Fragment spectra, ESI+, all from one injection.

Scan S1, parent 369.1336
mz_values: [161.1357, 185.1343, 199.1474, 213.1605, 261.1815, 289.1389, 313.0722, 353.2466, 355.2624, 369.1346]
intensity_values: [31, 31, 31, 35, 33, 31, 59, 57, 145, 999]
Ion formula C16H26NaO6S+; adduct and structure open. This ion alone may not settle the call. Retention time: 290 s.

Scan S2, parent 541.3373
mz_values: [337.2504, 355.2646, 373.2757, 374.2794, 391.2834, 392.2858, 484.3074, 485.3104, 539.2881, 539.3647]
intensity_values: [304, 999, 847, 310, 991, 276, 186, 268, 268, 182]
Ion formula probably C29H49O9+. This scan alone may not settle the call. Retention time: 290 s.

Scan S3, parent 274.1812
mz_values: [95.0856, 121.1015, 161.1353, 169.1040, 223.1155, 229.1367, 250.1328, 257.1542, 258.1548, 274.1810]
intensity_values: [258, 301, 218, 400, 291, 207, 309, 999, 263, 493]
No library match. No formula scored well. Mass differences fit NH3 to 257.1542. By mass alone: 121.1015 C9H13+, 95.0856 C7H11+. Retention time: 291 s.

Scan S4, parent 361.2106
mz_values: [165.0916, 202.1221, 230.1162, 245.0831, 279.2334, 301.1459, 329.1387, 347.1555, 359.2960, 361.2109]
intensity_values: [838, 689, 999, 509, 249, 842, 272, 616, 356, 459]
Ion formula probably C20H29N2O4+. Retention time: 291 s.

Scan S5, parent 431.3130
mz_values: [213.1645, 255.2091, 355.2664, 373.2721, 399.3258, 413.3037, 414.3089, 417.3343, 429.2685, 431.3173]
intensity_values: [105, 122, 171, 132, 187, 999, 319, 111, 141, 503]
assignment: ["C16H21+", null, null, "C24H37O3+ loss of C3H6O", null, "C27H41O3+ loss of H2O", null, null, null, "precursor"]
Ion formula probably C27H43O4+. Retention time: 292 s.

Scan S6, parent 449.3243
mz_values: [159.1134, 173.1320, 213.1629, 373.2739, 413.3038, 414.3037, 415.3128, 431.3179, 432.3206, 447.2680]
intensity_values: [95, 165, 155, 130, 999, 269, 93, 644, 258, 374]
Likely formula C27H44O5 ([M+H]+, ion C27H45O5+). Retention time: 295 s.

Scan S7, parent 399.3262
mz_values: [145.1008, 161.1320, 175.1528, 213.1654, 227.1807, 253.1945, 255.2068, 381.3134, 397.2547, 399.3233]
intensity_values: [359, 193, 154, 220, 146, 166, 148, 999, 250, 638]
Ion formula probably C27H43O2+. Retention time: 295 s.

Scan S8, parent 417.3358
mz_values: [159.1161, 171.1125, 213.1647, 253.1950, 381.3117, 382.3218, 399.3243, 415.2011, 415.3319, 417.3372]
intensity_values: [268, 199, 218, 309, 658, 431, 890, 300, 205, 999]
Ion formula C27H45O3+; adduct and structure open. Retention time: 295 s.

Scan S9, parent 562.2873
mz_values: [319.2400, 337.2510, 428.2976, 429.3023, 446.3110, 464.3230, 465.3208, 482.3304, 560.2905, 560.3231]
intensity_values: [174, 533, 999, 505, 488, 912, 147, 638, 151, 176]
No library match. No formula scored well. Mass differences fit SO3 to 482.3304. Retention time: 296 s.

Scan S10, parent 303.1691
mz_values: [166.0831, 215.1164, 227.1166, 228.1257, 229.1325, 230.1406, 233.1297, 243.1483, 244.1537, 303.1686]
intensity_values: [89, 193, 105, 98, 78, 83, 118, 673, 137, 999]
assignment: [null, null, "C14H15N2O+ loss of C3H8O2", "C14H16N2O+•", "C14H17N2O+ loss of C3H6O2", "C14H18N2O+•", null, "C15H19N2O+ loss of C2H4O2", null, "precursor"]
Likely formula C17H22N2O3 ([M+H]+, ion C17H23N2O3+). This scan alone may not settle the call. Retention time: 297 s.
Possible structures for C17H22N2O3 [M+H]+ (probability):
  CCC1=C(CC)C(=Cc2[nH]cc(CCC(=O)O)c2C)NC1=O, p=11%
  CCC1=C(C)C(=O)NC1=Cc1[nH]c(C)c(CCC(=O)O)c1C, p=9%
  CCC1=C(C)C(=O)NC1=Cc1cc(C)c(CCCC(=O)O)[nH]1, p=6%
  CCC1=C(C)C(=O)NC1=Cc1[nH]c(C)c(CC(=O)OC)c1C, p=3%
  other, p=71%

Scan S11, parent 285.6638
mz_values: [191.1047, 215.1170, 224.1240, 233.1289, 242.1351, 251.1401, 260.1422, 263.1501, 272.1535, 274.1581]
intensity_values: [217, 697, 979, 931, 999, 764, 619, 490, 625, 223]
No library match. No formula scored well. Retention time: 297 s.

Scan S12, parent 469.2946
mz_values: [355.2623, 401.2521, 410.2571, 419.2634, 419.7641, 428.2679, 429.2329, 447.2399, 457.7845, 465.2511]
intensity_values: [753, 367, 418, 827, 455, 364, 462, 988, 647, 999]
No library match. No formula scored well. Retention time: 297 s.

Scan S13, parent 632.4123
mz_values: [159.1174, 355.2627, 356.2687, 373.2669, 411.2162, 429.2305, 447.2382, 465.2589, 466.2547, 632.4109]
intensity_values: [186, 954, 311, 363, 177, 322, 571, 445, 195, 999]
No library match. No formula scored well. Retention time: 301 s.

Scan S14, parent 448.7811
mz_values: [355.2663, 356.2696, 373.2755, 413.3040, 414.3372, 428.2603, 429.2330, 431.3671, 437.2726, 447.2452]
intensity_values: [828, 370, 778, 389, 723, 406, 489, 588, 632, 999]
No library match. No formula scored well. Retention time: 303 s.

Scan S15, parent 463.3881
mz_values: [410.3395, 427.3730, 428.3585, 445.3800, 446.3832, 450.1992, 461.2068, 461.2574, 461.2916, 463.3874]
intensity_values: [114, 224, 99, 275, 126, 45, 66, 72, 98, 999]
Ion formula C28H51N2O3+; adduct and structure open. Retention time: 304 s.

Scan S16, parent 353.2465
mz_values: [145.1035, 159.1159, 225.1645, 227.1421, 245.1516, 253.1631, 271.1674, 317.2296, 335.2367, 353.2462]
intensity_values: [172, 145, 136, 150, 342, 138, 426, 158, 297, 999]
Ion formula C24H33O2+; adduct and structure open. This scan alone may not settle the call. Retention time: 309 s.

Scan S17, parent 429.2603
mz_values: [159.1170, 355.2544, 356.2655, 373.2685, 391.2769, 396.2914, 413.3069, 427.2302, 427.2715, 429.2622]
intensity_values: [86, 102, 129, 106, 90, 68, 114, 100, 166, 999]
Ion formula probably C24H38NaO5+. This scan alone may not settle the call. Retention time: 309 s.

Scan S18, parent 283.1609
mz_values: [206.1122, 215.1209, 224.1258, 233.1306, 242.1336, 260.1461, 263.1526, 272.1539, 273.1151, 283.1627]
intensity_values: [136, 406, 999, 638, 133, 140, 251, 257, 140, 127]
Ion formula probably C12H24N2NaO4+. This scan alone may not settle the call. Much of the strong signal is not assigned to this ion. Retention time: 310 s.

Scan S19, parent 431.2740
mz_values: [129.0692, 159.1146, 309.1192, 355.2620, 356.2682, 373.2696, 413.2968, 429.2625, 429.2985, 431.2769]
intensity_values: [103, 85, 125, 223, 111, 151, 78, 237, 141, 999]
Ion formula probably C24H40NaO5+. This scan alone may not settle the call. Retention time: 311 s.

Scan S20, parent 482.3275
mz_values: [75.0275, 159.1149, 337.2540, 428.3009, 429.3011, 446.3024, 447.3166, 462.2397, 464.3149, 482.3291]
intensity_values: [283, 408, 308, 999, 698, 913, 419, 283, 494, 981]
Ion formula C27H48NO4S+; adduct and structure open. This scan alone may not settle the call. Retention time: 317 s.

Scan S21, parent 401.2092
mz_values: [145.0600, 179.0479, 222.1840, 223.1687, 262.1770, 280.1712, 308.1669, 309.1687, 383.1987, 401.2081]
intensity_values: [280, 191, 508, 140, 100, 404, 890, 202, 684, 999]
assignment: ["C5H9N2O3+", "C5H11N2O3S+", "C14H24NO+", "C14H23O2+", null, null, "C17H26NO2S+ loss of C2H7NO3", null, "C19H31N2O4S+ loss of H2O", "precursor"]
Likely formula C19H32N2O5S ([M+H]+, ion C19H33N2O5S+). Retention time: 319 s.

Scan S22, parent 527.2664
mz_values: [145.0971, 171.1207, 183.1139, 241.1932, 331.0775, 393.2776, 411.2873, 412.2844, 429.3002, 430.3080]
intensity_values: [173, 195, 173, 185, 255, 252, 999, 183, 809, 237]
Ion formula C27H43O8S+; adduct and structure open. This scan alone may not settle the call. Retention time: 320 s.

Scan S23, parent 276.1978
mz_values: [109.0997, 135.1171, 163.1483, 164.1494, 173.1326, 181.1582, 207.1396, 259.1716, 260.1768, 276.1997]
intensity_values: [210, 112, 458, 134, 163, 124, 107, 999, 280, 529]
assignment: [null, "C10H15+", "C12H19+", null, null, "C12H21O+ loss of C2H9NOS", null, "C14H27O2S+ loss of NH3", null, "precursor"]
Ion formula probably C14H30NO2S+. This scan alone may not settle the call. Retention time: 321 s.

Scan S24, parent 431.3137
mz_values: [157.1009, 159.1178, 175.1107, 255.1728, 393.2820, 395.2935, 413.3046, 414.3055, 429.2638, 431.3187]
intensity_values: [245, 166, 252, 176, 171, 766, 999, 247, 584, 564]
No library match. No formula scored well. Mass differences fit H2O to 413.3046, 2 H2O to 395.2935. By mass alone: 157.1009 C12H13+. Retention time: 321 s.

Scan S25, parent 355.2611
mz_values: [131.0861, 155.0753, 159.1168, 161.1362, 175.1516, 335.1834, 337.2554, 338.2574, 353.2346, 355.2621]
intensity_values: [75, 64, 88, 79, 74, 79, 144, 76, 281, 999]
Ion formula C24H35O2+; adduct and structure open. This scan alone may not settle the call. Retention time: 323 s.

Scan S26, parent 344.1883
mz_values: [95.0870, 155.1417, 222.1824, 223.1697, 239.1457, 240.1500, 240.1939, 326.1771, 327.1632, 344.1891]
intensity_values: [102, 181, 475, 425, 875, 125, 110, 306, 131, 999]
assignment: [null, null, null, "C14H23O2+", "C14H23OS+", null, null, "C17H28NO3S+ loss of H2O", "C17H27O4S+ loss of NH3", null]
Ion formula probably C17H30NO4S+. This scan alone may not settle the call. Retention time: 324 s.

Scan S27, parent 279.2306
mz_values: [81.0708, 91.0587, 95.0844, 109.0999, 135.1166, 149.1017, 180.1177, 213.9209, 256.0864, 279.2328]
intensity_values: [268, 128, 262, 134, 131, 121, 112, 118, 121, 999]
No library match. No formula scored well. By mass alone: 135.1166 C10H15+. Retention time: 324 s.

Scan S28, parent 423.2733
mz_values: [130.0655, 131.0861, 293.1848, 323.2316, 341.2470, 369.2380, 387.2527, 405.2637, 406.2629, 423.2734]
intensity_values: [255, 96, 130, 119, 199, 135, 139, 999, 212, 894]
assignment: [null, "C10H11+", null, null, "C23H33O2+ loss of CH6O4", null, "C24H35O4+ loss of 2 H2O", "C24H37O5+ loss of H2O", null, "precursor"]
Ion formula C24H39O6+; adduct and structure open. This scan alone may not settle the call. Retention time: 325 s.
Possible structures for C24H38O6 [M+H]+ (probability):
  COC(=O)CCC(=O)C1CCC2C3C(O)CC4CC(O)CCC4(C)C3CC(O)C12C, p=11%
  other, p=89%

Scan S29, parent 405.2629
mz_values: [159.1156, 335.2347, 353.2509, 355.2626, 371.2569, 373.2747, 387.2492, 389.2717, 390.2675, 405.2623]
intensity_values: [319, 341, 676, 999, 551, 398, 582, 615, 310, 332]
Ion formula C24H37O5+; adduct and structure open. Retention time: 326 s.

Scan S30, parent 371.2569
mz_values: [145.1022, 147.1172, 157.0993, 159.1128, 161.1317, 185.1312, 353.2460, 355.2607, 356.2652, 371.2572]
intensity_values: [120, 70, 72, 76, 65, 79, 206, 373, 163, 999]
Ion formula C24H35O3+; adduct and structure open. Retention time: 329 s.

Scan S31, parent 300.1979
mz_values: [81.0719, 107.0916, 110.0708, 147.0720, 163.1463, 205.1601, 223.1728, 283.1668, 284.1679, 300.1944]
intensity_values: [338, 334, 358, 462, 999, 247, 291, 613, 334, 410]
Ion formula probably C16H30NO2S+. This scan alone may not settle the call. Retention time: 329 s.

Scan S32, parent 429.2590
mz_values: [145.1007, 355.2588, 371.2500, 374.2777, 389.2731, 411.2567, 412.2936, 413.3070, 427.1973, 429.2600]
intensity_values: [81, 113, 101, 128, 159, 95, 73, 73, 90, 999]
Ion formula C24H38NaO5+; adduct and structure open. This ion alone may not settle the call. Retention time: 330 s.

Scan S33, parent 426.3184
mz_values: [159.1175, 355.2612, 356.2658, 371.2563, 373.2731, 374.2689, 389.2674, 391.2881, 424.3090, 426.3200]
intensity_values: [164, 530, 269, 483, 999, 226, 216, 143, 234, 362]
assignment: ["C12H15+", "C24H35O2+ loss of H9NO3", null, null, "C24H37O3+ loss of 2 H2O + NH3", "C23H36NO3+ loss of CH8O2", null, null, null, "precursor"]
Ion formula C24H44NO5+; adduct and structure open. Class: Steroids and steroid derivatives. This scan alone may not settle the call. Retention time: 331 s.

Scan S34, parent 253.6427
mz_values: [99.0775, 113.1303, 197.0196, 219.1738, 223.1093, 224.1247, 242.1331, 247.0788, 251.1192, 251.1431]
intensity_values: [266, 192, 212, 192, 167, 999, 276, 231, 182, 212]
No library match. No formula scored well. Retention time: 331 s.

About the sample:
Source: Mus musculus
Mass spectrometer: maXis
Time: 5 months
Antibiotics: none
Strain: FVB
Health: NASH driven HCC, TGFbRflox/flox
Material: feces
Extract: ethanol-water (9:1)
Treatment: high-fat diet
Method: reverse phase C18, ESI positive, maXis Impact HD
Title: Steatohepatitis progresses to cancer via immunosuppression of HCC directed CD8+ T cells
